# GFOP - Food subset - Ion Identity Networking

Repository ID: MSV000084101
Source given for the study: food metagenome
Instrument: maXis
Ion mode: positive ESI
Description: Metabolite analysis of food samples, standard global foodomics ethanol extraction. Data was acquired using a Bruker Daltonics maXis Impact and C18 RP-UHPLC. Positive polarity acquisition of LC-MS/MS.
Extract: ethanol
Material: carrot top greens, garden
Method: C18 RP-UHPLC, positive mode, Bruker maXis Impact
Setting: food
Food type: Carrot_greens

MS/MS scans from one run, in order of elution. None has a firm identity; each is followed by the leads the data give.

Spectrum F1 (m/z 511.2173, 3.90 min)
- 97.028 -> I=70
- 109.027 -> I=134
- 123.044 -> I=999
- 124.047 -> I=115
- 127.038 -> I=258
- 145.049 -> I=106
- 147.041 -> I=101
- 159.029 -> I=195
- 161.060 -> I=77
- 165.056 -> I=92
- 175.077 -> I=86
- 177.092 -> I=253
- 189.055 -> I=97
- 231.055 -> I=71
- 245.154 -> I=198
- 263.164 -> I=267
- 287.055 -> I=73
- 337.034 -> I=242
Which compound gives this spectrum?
C25H35O11+; most likely C25H34O11 as [M+H]+. No structure assigned.
Chance of each structure for C25H34O11 [M+H]+: OCC1OC(OC(CCc2ccc(O)c(O)c2)CC(O)CCc2ccc(O)c(O)c2)C(O)C(O)C1O, p=0.19; something else, p=0.81
Peak assignments: 97.028 C5H5O2+; 109.027 C6H5O2+; 123.044 C7H7O2+; 127.038 C6H7O3+; 145.049 C6H9O4+; 159.029 C6H7O5+; 161.060 C10H9O2+; 177.092 C11H13O2+; 189.055 C11H9O3+; 245.154 C16H21O2+; 263.164 C16H23O3+

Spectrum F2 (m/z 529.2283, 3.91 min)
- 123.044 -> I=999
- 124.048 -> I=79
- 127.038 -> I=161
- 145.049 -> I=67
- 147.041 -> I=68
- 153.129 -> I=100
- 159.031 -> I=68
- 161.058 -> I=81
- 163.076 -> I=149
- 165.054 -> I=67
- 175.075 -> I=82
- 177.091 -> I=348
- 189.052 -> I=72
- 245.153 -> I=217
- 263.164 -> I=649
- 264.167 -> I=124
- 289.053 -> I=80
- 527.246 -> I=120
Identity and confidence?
Ion formula probably C25H37O12+.
Peak assignments: 123.044 C7H7O2+; 127.038 C6H7O3+; 145.049 C6H9O4+; 165.054 C9H9O3+; 175.075 C11H11O2+; 177.091 C11H13O2+; 245.153 C16H21O2+; 263.164 C16H23O3+

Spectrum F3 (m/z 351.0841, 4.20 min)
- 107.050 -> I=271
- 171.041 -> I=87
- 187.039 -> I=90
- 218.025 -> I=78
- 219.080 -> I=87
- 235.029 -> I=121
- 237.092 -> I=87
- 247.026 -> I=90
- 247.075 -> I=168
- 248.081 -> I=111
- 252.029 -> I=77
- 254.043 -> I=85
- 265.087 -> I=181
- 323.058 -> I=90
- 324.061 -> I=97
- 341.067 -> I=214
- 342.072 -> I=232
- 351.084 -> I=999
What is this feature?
The ion is C18H16NaO6+. Another ion of the same compound would help confirm this.

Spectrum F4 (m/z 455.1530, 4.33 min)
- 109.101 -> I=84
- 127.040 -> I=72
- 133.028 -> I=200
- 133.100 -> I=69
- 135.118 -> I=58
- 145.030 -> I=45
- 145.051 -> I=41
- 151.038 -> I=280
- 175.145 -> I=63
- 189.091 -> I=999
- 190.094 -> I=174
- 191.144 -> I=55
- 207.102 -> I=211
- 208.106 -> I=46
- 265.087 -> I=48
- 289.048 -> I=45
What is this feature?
Small ions: 127.040 C6H7O3+, 109.101 C8H13+.

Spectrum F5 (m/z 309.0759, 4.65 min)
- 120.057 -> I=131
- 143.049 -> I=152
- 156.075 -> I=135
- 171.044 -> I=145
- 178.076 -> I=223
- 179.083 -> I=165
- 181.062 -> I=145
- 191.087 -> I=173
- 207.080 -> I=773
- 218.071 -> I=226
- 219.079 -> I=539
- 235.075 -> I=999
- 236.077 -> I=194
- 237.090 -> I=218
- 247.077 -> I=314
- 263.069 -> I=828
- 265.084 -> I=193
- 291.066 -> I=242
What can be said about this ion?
C18H13O5+; most likely C18H12O5 as [M+H]+. No structure assigned.
Peak assignments: 120.057 C8H8O+•; 143.049 C10H7O+; 171.044 C11H7O2+; 207.080 C15H11O+; 218.071 C16H10O+•; 235.075 C16H11O2+; 237.090 C16H13O2+; 263.069 C17H11O3+; 291.066 C18H11O4+

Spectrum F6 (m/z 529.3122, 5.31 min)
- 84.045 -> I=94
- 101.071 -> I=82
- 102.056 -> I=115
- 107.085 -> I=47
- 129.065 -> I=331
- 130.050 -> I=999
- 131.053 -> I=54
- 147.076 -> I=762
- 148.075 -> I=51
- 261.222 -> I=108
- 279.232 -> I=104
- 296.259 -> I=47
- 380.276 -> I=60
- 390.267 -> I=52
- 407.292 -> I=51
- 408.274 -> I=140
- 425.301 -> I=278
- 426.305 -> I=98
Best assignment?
Ion formula probably C26H45N2O9+.
Peak assignments: 84.045 C4H6NO+; 101.071 C4H9N2O+; 102.056 C4H8NO2+; 107.085 C8H11+; 129.065 C5H9N2O2+; 130.050 C5H8NO3+; 147.076 C5H11N2O3+; 261.222 C18H29O+; 279.232 C18H31O2+; 296.259 C18H34NO2+; 407.292 C23H39N2O4+; 408.274 C23H38NO5+; 425.301 C23H41N2O5+

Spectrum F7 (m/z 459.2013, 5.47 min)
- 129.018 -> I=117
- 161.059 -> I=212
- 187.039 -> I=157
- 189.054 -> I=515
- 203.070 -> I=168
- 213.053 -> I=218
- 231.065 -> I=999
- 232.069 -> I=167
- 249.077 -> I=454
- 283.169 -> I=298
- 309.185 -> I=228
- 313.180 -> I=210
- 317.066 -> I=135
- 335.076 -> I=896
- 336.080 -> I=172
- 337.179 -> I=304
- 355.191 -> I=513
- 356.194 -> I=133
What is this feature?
Ion formula probably C25H31O8+.
Peak assignments: 129.018 C5H5O4+; 161.059 C10H9O2+; 187.039 C11H7O3+; 189.054 C11H9O3+; 203.070 C12H11O3+; 213.053 C13H9O3+; 231.065 C13H11O4+; 249.077 C13H13O5+; 283.169 C19H23O2+; 309.185 C21H25O2+; 313.180 C20H25O3+; 317.066 C16H13O7+; 335.076 C16H15O8+; 337.179 C22H25O3+; 355.191 C22H27O4+

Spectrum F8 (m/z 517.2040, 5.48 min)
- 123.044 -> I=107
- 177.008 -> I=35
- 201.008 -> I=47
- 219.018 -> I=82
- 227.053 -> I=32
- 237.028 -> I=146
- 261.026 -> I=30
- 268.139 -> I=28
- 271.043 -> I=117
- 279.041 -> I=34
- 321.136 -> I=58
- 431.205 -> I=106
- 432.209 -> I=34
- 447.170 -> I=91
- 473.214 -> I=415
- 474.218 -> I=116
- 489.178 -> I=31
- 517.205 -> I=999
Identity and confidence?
C25H34NaO10+; most likely C25H34O10 as [M+Na]+. No structure assigned.
Peak assignments: 123.044 C7H7O2+; 227.053 C8H12NaO6+; 271.043 C9H12NaO8+; 473.214 C24H34NaO8+; 517.205 precursor

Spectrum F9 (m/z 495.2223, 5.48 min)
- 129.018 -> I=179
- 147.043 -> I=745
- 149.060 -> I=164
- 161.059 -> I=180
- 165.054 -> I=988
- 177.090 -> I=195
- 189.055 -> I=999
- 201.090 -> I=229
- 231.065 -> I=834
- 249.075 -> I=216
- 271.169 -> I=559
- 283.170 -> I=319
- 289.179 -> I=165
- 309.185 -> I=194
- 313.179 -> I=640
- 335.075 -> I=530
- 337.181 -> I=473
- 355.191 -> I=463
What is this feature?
Ion formula probably C25H35O10+.
Peak assignments: 129.018 C5H5O4+; 147.043 C9H7O2+; 149.060 C9H9O2+; 161.059 C10H9O2+; 165.054 C9H9O3+; 177.090 C11H13O2+; 189.055 C11H9O3+; 201.090 C13H13O2+; 231.065 C13H11O4+; 249.075 C13H13O5+; 271.169 C18H23O2+; 283.170 C19H23O2+; 289.179 C18H25O3+; 309.185 C21H25O2+; 313.179 C20H25O3+; 335.075 C16H15O8+; 337.181 C22H25O3+; 355.191 C22H27O4+

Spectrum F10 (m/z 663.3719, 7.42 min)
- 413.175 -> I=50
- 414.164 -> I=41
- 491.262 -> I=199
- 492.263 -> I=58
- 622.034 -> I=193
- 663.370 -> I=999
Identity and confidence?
Ion formula probably C34H56NaO11+. This spectrum alone may not be enough to confirm it.

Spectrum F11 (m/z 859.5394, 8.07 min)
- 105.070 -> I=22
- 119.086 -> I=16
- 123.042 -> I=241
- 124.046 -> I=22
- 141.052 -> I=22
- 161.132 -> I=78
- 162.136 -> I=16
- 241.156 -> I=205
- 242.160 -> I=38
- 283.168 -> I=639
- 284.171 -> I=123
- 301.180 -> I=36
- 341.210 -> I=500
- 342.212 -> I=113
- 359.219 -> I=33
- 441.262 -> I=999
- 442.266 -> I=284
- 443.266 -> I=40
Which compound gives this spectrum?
Ion formula probably C50H76NaO10+. Class: Prenol lipids.
Peak assignments: 123.042 C5H8NaO2+; 161.132 C12H17+; 241.156 C15H22NaO+

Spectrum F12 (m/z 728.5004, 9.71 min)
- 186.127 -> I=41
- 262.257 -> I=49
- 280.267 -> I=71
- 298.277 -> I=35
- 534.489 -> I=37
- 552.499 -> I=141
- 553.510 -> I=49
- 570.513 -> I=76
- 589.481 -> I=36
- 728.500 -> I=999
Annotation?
Ion formula probably C40H73NO8P+. The selected precursor is its M+2 isotope peak.

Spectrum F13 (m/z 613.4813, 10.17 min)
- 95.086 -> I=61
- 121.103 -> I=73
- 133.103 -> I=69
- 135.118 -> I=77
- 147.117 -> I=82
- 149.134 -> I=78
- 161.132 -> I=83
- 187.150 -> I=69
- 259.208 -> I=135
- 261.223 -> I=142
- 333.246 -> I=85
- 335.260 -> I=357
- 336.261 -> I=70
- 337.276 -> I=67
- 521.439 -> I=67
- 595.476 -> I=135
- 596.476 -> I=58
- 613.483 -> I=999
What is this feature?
The ion is C39H65O5+. This scan alone may not settle the call.
